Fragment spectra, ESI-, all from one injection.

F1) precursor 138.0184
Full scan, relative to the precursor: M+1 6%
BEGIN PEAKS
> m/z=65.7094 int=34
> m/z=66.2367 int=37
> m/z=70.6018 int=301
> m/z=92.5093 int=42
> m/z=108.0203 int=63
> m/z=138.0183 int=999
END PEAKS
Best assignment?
Likely inorganic or metal-containing ion. A better scan would help confirm this. RT 33.7 min. CE 21.5.

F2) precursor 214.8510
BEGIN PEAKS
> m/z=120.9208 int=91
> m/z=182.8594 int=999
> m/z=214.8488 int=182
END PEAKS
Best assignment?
Likely inorganic or metal-containing ion. A better scan would help confirm this. The spectrum may be mixed. RT 33.7 min. CE 21.5.

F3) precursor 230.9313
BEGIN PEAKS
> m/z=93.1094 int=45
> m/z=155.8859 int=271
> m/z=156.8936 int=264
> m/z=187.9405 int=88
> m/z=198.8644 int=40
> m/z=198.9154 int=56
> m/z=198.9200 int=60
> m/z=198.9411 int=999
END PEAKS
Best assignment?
Likely inorganic or metal-containing ion. RT 33.7 min. CE 21.5.

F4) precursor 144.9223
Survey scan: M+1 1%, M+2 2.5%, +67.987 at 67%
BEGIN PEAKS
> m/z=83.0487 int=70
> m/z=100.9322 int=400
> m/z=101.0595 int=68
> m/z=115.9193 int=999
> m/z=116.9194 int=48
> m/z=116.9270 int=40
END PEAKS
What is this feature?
Likely inorganic or metal-containing ion. RT 33.7 min. CE 21.5.

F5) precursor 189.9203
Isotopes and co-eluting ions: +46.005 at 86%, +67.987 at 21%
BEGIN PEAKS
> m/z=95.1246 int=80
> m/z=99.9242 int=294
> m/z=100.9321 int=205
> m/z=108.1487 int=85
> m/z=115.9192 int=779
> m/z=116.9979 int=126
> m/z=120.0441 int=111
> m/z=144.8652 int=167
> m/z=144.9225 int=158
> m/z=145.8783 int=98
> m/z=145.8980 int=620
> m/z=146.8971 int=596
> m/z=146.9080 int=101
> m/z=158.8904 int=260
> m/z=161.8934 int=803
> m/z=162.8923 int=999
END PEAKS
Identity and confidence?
Likely inorganic or metal-containing ion. RT 33.7 min. CE 21.5.

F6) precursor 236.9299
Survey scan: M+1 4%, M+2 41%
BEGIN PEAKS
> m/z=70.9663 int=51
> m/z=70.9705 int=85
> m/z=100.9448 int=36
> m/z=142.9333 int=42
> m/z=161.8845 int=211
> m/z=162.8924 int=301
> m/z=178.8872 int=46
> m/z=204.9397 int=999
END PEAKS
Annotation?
Likely inorganic or metal-containing ion. RT 33.7 min. CE 21.5.

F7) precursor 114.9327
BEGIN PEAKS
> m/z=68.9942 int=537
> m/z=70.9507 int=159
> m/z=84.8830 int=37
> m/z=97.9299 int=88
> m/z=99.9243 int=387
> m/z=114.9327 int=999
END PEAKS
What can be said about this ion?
Likely inorganic or metal-containing ion. A better scan would help confirm this. RT 33.7 min. CE 21.5.

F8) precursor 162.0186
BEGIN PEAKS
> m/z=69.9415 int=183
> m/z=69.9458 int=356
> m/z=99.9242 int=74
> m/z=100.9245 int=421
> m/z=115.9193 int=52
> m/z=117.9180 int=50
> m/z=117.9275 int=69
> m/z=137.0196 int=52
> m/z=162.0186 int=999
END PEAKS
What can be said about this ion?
Likely inorganic or metal-containing ion. RT 33.8 min. CE 21.5.

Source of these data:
Sample origin: Solanum lycopersicum
Instrument: Thermo Q Exactive Plus Orbitrap
Material: roots
Treatment: control (no waterlogging)
Strain: Moneymaker
Method: C30 reversed phase, negative mode
Extract: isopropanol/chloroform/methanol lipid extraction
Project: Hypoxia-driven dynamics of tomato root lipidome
